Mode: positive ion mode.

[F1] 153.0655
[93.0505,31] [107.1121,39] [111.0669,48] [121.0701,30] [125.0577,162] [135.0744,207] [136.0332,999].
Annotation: Best ion formula, uncertain: C7H9N2O2+. A better scan would help confirm this. Some main peaks are unassigned, so the spectrum may be mixed. RT 7.8 min.

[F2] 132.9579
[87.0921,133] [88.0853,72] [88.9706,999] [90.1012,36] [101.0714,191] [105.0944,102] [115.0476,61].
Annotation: Reads as inorganic or metal-containing ion. A better scan would help confirm this. Estimated probability 0.71. RT 7.7 min.

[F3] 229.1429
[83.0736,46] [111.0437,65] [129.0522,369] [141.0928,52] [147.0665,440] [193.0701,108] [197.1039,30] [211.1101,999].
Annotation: Composition C12H21O4+; not identified further. A better scan would help confirm this. Some main peaks are unassigned, so the spectrum may be mixed. RT 7.8 min.

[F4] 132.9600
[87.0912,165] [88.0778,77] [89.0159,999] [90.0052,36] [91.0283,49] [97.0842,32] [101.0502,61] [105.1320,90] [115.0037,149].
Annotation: Reads as inorganic or metal-containing ion. A better scan would help confirm this. Estimated probability 0.78. RT 6.0 min.

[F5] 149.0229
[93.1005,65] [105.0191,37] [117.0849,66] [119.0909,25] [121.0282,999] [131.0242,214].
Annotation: Best ion formula, uncertain: C8H5O3+. Estimated probability 0.65. RT 6.3 min.
Assigned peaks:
121.0282 = C7H5O2+ loss of CO

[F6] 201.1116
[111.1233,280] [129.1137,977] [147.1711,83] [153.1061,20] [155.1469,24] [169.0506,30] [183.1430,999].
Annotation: Best ion formula, uncertain: C10H17O4+. A better scan would help confirm this. Some main peaks are unassigned, so the spectrum may be mixed. RT 6.9 min.

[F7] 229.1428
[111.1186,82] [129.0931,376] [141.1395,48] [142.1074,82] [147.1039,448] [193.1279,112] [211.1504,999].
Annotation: Best ion formula, uncertain: C12H21O4+. A better scan would help confirm this. Some main peaks are unassigned, so the spectrum may be mixed. RT 5.3 min.

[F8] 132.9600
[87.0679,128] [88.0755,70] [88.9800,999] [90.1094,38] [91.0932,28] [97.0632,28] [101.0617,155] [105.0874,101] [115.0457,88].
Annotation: Reads as inorganic or metal-containing ion. A better scan would help confirm this. Estimated probability 0.78. RT 7.6 min.

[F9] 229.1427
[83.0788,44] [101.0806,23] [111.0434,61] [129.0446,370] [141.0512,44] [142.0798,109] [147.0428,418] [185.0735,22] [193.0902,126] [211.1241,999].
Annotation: Best ion formula, uncertain: C12H21O4+. A better scan would help confirm this. Some main peaks are unassigned, so the spectrum may be mixed. RT 4.4 min.

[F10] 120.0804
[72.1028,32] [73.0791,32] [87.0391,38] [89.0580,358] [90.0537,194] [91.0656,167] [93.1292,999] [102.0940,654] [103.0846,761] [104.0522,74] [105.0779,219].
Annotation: Composition C8H10N+; not identified further. A better scan would help confirm this. Some main peaks are unassigned, so the spectrum may be mixed. RT 7.8 min.

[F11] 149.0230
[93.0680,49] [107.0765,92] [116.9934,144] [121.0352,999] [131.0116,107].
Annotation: Best ion formula, uncertain: C8H5O3+. A better scan would help confirm this. Some main peaks are unassigned, so the spectrum may be mixed. RT 7.6 min.

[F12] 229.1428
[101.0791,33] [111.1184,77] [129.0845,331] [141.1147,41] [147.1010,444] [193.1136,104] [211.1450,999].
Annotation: Best ion formula, uncertain: C12H21O4+. A better scan would help confirm this. Some main peaks are unassigned, so the spectrum may be mixed. RT 6.9 min.

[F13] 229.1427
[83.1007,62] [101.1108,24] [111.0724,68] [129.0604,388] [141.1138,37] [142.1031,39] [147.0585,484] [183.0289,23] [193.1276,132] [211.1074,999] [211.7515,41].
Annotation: Composition C12H21O4+; not identified further. A better scan would help confirm this. Some main peaks are unassigned, so the spectrum may be mixed. RT 6.0 min.

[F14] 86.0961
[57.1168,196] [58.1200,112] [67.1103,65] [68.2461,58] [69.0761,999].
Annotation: Best ion formula, uncertain: C5H12N+. A better scan would help confirm this. Some main peaks are unassigned, so the spectrum may be mixed. RT 4.9 min.

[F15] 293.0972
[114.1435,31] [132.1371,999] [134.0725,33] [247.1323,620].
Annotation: Best ion formula, uncertain: C10H17N2O8+. This ion alone may not settle the call. Some main peaks are unassigned, so the spectrum may be mixed. RT 5.1 min.

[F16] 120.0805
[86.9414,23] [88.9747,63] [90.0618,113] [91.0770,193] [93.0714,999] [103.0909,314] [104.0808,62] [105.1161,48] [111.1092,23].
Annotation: Best ion formula, uncertain: C8H10N+. A better scan would help confirm this. Estimated probability 0.70. RT 8.3 min.
Assigned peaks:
93.0714 = C7H9+ loss of HCN

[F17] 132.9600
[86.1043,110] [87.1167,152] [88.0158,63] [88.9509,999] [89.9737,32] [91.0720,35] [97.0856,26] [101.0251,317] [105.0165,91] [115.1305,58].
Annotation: Reads as inorganic or metal-containing ion. A better scan would help confirm this. Estimated probability 0.78. RT 8.2 min.

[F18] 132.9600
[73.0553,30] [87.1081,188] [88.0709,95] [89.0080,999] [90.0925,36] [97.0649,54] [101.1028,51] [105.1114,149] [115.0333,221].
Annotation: Reads as inorganic or metal-containing ion. A better scan would help confirm this. Estimated probability 0.78. RT 6.9 min.

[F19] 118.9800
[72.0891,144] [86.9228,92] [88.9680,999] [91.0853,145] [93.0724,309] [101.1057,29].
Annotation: Reads as inorganic or metal-containing ion. A better scan would help confirm this. Estimated probability 0.78. RT 8.3 min.

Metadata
Species: Homo sapiens
Instrument: LTQ Orbitrap Velos (Thermo Scientific)
Sample: material: maternal plasma
Study: MetaboLights MTBLS146 - GNPS Pregnancy-Induced Metabolic Phenotype Variations in Maternal Plasma
